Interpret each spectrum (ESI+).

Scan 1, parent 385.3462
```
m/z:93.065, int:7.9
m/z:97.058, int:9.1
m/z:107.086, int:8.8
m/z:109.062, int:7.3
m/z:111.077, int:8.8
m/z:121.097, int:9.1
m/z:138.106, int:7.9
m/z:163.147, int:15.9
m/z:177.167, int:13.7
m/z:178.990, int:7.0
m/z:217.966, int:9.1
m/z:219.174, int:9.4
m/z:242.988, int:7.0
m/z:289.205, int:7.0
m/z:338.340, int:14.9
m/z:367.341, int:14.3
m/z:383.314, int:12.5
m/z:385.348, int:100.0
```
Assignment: Tentative composition C27H45O+. Retention 392 s.

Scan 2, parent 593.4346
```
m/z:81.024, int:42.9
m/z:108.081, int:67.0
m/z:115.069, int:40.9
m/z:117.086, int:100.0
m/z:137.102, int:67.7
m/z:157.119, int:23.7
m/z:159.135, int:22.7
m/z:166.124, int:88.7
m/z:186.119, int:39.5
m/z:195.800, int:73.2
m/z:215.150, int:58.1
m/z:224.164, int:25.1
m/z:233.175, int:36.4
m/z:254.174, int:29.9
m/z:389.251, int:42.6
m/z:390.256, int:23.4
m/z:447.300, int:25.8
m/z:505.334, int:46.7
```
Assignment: Small ions: 166.124 C10H16NO+, 108.081 C7H10N+. No confident formula. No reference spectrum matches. Retention 402 s.

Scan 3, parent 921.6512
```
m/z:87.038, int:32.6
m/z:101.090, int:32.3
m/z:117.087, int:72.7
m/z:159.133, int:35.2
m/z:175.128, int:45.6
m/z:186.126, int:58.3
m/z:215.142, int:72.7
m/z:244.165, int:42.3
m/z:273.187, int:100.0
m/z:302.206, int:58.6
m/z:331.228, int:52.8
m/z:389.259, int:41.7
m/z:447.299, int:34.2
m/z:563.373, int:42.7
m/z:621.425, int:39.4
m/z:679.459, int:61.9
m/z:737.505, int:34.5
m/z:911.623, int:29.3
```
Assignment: No confident formula. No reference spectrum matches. Retention 403 s.

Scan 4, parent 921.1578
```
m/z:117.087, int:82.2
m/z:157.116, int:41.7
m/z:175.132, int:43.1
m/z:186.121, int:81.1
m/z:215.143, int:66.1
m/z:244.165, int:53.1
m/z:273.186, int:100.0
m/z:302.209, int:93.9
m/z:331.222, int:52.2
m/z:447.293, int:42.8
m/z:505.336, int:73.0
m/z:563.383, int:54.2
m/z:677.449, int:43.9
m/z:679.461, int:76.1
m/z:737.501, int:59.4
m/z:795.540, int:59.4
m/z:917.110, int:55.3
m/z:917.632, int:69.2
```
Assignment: No confident formula. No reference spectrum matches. Retention 412 s.

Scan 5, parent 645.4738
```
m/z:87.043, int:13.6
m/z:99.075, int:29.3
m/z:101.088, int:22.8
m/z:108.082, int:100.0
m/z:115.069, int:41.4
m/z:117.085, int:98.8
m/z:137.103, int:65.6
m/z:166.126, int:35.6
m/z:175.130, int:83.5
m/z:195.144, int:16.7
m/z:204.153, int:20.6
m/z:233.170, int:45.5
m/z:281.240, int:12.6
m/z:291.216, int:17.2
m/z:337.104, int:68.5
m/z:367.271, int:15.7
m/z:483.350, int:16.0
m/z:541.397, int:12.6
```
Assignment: Small ions: 108.082 C7H10N+, 87.043 C4H7O2+. No confident formula. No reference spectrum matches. Retention 441 s.

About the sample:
Organism: Homo sapiens
Mass spectrometer: maXis
Material: skin
Clinical group: healthy
Dataset: DrugMetabolism
Repository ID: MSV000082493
